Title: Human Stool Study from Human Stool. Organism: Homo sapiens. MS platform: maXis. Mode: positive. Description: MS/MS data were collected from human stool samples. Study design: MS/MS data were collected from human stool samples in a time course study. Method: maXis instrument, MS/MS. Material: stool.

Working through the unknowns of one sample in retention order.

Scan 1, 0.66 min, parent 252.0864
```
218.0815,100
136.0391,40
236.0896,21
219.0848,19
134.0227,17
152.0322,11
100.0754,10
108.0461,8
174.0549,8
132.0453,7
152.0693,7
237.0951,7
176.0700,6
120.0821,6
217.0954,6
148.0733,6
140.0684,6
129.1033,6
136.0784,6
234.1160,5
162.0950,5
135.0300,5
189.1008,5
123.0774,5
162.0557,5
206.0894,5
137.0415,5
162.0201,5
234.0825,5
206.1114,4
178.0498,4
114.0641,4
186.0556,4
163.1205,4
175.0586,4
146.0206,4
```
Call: Best ion formula, uncertain: C12H14NO5+.

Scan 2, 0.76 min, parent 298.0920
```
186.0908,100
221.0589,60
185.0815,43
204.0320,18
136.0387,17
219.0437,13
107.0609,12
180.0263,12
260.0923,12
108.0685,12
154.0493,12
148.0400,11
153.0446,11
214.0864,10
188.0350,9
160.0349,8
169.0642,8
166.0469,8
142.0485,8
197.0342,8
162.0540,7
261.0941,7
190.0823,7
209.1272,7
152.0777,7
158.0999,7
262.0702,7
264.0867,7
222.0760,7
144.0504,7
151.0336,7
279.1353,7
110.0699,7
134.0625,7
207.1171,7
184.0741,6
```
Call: Mass differences fit C6H10O5 to 136.0387.

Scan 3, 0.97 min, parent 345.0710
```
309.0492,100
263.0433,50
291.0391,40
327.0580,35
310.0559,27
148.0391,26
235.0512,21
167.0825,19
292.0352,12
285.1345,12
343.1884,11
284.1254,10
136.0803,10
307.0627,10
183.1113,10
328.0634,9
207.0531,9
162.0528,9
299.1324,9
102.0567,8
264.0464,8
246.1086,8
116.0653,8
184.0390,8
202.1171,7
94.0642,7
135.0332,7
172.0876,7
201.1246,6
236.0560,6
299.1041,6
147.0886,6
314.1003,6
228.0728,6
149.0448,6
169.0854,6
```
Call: C16H13N2O7+; most likely C16H12N2O7 as [M+H]+. No structure assigned. A better scan would help confirm this.
Peak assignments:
m/z 94.0642 C6H8N+
m/z 148.0391 C8H6NO2+
m/z 184.0390 C11H6NO2+
m/z 309.0492 C16H9N2O5+ (loss of 2 H2O)
m/z 327.0580 C16H11N2O6+ (loss of H2O)

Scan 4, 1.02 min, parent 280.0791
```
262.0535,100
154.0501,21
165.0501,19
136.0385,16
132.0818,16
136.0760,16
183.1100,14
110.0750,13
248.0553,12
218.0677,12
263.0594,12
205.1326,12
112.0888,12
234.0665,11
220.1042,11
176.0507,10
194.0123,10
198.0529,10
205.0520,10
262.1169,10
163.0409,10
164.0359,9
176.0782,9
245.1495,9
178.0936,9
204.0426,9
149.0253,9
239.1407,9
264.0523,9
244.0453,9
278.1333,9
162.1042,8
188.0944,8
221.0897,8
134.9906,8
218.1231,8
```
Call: Best ion formula, uncertain: C13H14NO6+. Another ion of the same compound would help confirm this. Much of the strong signal is not assigned to this ion.

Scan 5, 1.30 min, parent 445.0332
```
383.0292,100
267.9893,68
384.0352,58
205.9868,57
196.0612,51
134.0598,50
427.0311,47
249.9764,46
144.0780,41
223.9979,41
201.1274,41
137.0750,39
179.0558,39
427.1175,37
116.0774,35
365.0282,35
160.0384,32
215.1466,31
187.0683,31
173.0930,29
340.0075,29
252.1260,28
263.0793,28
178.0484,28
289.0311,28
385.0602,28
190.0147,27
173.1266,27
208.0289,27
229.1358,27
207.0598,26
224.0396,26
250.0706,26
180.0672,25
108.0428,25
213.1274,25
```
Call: Ranked ion formulas (unconfirmed): C16H17N2O9S2+ (score 0.08, explains 87%).

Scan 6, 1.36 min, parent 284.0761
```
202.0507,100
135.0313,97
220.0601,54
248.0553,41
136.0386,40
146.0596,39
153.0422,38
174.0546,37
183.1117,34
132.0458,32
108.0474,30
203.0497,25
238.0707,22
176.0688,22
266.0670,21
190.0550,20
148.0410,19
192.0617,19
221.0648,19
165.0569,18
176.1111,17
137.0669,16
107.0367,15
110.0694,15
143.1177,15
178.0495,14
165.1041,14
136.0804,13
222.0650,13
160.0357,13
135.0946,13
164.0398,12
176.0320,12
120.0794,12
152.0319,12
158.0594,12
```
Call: [M+H]+ of C12H13NO7, probably O=C(O)CCC(Nc1c(O)cccc1C(=O)O)C(=O)O. Class: Carboxylic acids and derivatives.
Peak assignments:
m/z 120.0794 C8H10N+
m/z 132.0458 C8H6NO+
m/z 136.0386 C7H6NO2+
m/z 146.0596 C9H8NO+
m/z 148.0410 C8H6NO2+
m/z 158.0594 C10H8NO+
m/z 174.0546 C10H8NO2+
m/z 178.0495 C9H8NO3+
m/z 202.0507 C11H8NO3+ (loss of CH6O4)
m/z 220.0601 C11H10NO4+ (loss of CH2O2 + H2O)
m/z 238.0707 C11H12NO5+ (loss of CH2O2)
m/z 248.0553 C12H10NO5+ (loss of 2 H2O)
m/z 266.0670 C12H12NO6+ (loss of H2O)
Possible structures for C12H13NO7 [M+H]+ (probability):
O=C(O)CCC(Nc1c(O)cccc1C(=O)O)C(=O)O: 0.76
O=C(O)CCC(Nc1cc(C(=O)O)ccc1O)C(=O)O: 0.22
other: 0.02

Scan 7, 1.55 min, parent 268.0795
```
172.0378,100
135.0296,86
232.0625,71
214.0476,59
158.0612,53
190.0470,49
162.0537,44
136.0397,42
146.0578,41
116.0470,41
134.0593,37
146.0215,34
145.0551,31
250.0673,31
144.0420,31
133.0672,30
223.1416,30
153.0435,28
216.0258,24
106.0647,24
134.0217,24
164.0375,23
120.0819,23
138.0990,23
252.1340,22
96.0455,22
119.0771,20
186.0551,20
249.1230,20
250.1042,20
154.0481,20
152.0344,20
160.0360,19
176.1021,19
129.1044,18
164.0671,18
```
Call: Best ion formula, uncertain: C12H14NO6+.
Peak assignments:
m/z 96.0455 C5H6NO+
m/z 106.0647 C7H8N+
m/z 120.0819 C8H10N+
m/z 134.0593 C8H8NO+
m/z 135.0296 C4H7O5+
m/z 136.0397 C7H6NO2+
m/z 152.0344 C7H6NO3+
m/z 158.0612 C10H8NO+
m/z 162.0537 C9H8NO2+
m/z 172.0378 C10H6NO2+ (loss of C2H8O4)
m/z 186.0551 C11H8NO2+ (loss of CH6O4)
m/z 232.0625 C12H10NO4+ (loss of 2 H2O)
Possible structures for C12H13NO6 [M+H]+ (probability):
O=C(O)c1cccc2c1NC1OCC(O)CC1(O)O2: 0.38
COc1cc(C#N)cc(C(O)C(O)CC(=O)O)c1O: 0.03
other: 0.59

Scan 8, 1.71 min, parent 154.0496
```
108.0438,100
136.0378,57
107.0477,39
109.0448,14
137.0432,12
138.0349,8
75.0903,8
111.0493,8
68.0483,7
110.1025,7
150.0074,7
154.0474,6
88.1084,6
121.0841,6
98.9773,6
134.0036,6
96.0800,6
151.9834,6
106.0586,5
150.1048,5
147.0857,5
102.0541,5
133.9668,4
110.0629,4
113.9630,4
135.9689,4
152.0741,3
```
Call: Mass differences fit CH2O2 to 108.0438. Ranked ion formulas (unconfirmed): C7H8NO3+ (score 0.93, explains 39%). If right, neutral C7H7NO3, [M+H]+. Assuming C7H8NO3+: assigned ions: 136.0378 C7H6NO2+, 108.0438 C6H6NO+, 68.0483 C4H6N+. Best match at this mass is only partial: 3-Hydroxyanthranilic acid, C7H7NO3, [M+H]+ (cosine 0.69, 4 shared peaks).
